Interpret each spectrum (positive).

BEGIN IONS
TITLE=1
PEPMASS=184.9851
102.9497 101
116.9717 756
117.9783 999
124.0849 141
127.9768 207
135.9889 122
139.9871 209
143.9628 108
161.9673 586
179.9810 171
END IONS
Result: Reads as inorganic or metal-containing ion. Confidence 0.80. RT = 609 s

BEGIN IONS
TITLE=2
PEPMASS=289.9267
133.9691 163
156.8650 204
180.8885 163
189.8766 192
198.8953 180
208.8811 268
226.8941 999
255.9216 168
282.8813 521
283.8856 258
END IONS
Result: Formula: undetermined. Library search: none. RT = 618 s

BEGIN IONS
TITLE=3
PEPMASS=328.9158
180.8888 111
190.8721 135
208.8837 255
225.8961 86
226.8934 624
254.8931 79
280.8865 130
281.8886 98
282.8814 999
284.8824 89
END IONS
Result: Reads as inorganic or metal-containing ion. Confidence 0.80. RT = 613 s

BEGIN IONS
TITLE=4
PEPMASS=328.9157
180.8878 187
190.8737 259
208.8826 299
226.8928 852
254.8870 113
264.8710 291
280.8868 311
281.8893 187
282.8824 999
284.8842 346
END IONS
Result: Reads as inorganic or metal-containing ion. Confidence 0.80. RT = 612 s

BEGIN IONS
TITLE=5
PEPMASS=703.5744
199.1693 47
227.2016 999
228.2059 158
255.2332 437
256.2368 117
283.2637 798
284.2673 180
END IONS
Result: Likely CCCCCCCCCCCCCCCC(=O)OCCOCCOCCOCCOCCOCCOC(=O)CCCCCCCCCCC or a close isomer (C40H78O9, [M+H]+). Confidence 0.72. RT = 569 s.
Peak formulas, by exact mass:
  283.2637 C18H35O2+
  255.2332 C16H31O2+
  227.2016 C14H27O2+
  199.1693 C12H23O2+

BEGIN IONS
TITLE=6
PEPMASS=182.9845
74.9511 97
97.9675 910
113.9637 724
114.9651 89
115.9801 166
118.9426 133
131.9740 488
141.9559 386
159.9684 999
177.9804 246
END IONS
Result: Reads as inorganic or metal-containing ion. Confidence 0.80. RT = 616 s

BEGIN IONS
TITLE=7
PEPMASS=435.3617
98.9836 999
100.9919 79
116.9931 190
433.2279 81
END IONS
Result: [M+H]+ of C24H51O4P; a weak lead is Tris(2-ethylhexyl)phosphate, CCCCC(CC)COP(=O)(OCC(CC)CCCC)OCC(CC)CCCC or something close to it. Confidence 0.53. RT = 586 s.
Peak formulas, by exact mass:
  98.9836 H4O4P+
Candidates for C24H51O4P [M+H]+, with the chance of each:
  48% Tris(2-ethylhexyl)phosphate, CCCCC(CC)COP(=O)(OCC(CC)CCCC)OCC(CC)CCCC
  52% other

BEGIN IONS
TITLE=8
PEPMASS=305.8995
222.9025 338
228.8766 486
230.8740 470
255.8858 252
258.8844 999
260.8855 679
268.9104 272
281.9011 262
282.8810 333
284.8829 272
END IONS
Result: Reads as inorganic or metal-containing ion. This scan alone may not settle the call. Confidence 0.75. RT = 611 s

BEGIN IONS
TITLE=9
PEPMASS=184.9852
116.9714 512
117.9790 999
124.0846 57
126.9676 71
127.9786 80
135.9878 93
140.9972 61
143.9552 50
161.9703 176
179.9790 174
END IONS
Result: Reads as inorganic or metal-containing ion. Confidence 0.80. RT = 609 s

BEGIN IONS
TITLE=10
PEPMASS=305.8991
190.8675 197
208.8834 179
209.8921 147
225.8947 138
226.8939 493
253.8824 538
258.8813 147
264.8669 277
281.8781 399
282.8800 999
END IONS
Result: Reads as inorganic or metal-containing ion. This scan alone may not settle the call. Confidence 0.78. RT = 619 s

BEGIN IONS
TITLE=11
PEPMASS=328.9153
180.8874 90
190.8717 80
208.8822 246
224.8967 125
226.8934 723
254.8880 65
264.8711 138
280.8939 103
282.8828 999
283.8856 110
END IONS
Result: Reads as inorganic or metal-containing ion. Confidence 0.80. RT = 617 s

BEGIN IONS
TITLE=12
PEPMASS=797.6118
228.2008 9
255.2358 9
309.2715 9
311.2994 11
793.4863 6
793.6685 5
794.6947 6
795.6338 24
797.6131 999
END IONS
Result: Ion formula probably C44H86NaO10+. This ion alone may not settle the call. RT = 594 s

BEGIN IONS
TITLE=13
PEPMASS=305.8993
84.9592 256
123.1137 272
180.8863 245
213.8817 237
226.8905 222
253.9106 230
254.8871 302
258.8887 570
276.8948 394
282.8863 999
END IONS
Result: Reads as inorganic or metal-containing ion. This scan alone may not settle the call. Confidence 0.77. RT = 613 s

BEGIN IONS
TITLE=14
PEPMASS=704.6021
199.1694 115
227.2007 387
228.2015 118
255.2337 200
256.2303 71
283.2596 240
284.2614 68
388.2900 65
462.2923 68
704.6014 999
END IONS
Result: Ion formula probably C40H82NO8+. RT = 571 s

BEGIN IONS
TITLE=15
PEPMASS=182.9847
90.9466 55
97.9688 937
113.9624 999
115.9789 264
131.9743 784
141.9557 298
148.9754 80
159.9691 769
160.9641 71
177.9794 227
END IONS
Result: Reads as inorganic or metal-containing ion. Confidence 0.80. RT = 617 s

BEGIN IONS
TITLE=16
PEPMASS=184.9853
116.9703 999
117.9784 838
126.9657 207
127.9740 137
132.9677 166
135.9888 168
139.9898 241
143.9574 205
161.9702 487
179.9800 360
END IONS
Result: Reads as inorganic or metal-containing ion. Confidence 0.80. RT = 613 s

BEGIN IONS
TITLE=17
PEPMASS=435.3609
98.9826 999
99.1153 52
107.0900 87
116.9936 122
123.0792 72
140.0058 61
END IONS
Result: Ion formula probably C24H52O4P+. This scan alone may not settle the call. Some main peaks are unassigned, so the spectrum may be mixed. RT = 581 s

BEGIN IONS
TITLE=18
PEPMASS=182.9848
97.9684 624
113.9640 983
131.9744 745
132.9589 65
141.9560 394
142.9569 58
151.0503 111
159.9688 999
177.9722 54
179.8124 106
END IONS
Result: Reads as inorganic or metal-containing ion. Confidence 0.80. RT = 615 s

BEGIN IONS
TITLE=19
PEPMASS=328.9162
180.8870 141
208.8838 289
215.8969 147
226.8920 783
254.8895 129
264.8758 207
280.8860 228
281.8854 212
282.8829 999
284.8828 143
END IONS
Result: Reads as inorganic or metal-containing ion. Confidence 0.80. RT = 614 s

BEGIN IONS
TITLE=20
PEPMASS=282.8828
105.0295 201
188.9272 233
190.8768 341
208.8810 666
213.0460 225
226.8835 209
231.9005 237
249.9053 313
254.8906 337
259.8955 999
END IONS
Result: Precursor loses C2H2O3 to 208.8810. Formula: undetermined. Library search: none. RT = 619 s

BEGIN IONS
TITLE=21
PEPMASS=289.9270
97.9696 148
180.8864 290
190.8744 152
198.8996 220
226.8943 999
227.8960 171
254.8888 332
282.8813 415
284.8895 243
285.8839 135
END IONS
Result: Precursor loses H2O + NH3 to 254.8888. Formula: undetermined. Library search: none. RT = 613 s

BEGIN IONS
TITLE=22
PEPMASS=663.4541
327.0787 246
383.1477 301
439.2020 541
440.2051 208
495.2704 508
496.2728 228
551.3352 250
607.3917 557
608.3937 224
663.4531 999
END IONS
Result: [M+H]+ of C42H63O4P; a weak lead is Tris(2,4-di-tert-butylphenyl)phosphate, CC(C)(C)c1ccc(OP(=O)(Oc2ccc(C(C)(C)C)cc2C(C)(C)C)Oc2ccc(C(C)(C)C)cc2C(C)(C)C)c(C(C)(C)C)c1 or something close to it. This scan alone may not settle the call. Confidence 0.68. RT = 583 s.
Peak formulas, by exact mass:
  663.4531 C42H64O4P+ precursor
  607.3917 C38H56O4P+ (loss of C4H8)
  439.2020 C26H32O4P+
Candidates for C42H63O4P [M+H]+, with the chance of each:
  26% Tris(2,4-di-tert-butylphenyl)phosphate, CC(C)(C)c1ccc(OP(=O)(Oc2ccc(C(C)(C)C)cc2C(C)(C)C)Oc2ccc(C(C)(C)C)cc2C(C)(C)C)c(C(C)(C)C)c1
  74% other

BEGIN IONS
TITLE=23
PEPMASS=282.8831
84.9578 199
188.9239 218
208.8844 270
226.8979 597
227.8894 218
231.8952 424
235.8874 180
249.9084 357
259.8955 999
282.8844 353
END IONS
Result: Formula: undetermined. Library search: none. RT = 618 s

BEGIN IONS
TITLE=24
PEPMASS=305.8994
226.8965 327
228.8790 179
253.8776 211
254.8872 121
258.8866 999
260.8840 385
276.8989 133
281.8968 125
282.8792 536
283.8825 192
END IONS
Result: Reads as inorganic or metal-containing ion. This scan alone may not settle the call. Confidence 0.76. RT = 612 s

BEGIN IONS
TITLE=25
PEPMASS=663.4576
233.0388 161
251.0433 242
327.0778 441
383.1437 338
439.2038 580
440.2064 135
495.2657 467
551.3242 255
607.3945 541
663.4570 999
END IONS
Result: Likely Tris(2,4-di-tert-butylphenyl)phosphate, CC(C)(C)c1ccc(OP(=O)(Oc2ccc(C(C)(C)C)cc2C(C)(C)C)Oc2ccc(C(C)(C)C)cc2C(C)(C)C)c(C(C)(C)C)c1 (C42H63O4P, [M+H]+). Confidence 0.80. RT = 584 s.
Peak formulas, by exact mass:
  663.4570 C42H64O4P+ precursor
  551.3242 C34H48O4P+
  495.2657 C30H40O4P+
  439.2038 C26H32O4P+
Candidates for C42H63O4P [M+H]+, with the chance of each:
  80% Tris(2,4-di-tert-butylphenyl)phosphate, CC(C)(C)c1ccc(OP(=O)(Oc2ccc(C(C)(C)C)cc2C(C)(C)C)Oc2ccc(C(C)(C)C)cc2C(C)(C)C)c(C(C)(C)C)c1
  20% other

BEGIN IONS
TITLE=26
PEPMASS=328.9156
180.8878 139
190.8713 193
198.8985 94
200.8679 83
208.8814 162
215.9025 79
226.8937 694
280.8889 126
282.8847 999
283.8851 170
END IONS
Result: Reads as inorganic or metal-containing ion. Confidence 0.80. RT = 616 s

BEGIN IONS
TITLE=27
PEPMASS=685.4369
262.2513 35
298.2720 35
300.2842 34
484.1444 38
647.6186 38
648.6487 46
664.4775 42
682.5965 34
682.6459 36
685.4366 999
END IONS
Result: Ion formula probably C42H63NaO4P+. This ion alone may not settle the call. RT = 582 s

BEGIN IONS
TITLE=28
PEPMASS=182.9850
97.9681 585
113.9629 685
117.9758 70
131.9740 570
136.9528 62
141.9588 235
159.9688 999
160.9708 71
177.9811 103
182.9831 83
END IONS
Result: Reads as inorganic or metal-containing ion. Confidence 0.80. RT = 616 s

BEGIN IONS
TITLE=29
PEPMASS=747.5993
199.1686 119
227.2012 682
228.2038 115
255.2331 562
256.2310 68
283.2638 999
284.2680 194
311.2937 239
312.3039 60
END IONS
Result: Likely CCCCCCCCCCCCCCCC(=O)OCCOCCOCCOCCOCCOCCOCCOC(=O)CCCCCCCCCCC or a close isomer (C42H82O10, [M+H]+). Confidence 0.70. RT = 567 s.
Peak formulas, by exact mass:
  311.2937 C20H39O2+
  283.2638 C18H35O2+
  255.2331 C16H31O2+
  227.2012 C14H27O2+
  199.1686 C12H23O2+

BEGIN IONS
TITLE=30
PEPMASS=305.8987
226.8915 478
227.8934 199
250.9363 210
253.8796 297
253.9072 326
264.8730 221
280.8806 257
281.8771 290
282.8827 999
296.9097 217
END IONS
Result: Reads as inorganic or metal-containing ion. This scan alone may not settle the call. Confidence 0.76. RT = 615 s

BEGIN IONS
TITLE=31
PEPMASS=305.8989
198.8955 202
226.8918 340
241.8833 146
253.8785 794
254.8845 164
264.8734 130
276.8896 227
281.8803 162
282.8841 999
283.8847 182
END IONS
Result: Reads as inorganic or metal-containing ion. This scan alone may not settle the call. Confidence 0.77. RT = 618 s

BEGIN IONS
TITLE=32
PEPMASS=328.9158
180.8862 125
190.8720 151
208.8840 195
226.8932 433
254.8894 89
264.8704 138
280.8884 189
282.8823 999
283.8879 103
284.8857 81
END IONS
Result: Reads as inorganic or metal-containing ion. Confidence 0.80. RT = 615 s

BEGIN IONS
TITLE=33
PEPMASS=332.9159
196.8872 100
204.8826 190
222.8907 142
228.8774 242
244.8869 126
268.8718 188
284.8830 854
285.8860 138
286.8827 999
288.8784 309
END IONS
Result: Reads as inorganic or metal-containing ion. Confidence 0.80. RT = 611 s

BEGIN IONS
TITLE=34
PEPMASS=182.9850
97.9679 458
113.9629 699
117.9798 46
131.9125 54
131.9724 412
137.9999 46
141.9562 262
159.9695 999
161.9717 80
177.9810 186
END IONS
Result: Reads as inorganic or metal-containing ion. Confidence 0.80. RT = 614 s

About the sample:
Sample origin: Homo sapiens
Acquired on: maXis
Material: feces (swab extract)
Extract: 90% ethanol
Title: AMG 500 09202016
Tags: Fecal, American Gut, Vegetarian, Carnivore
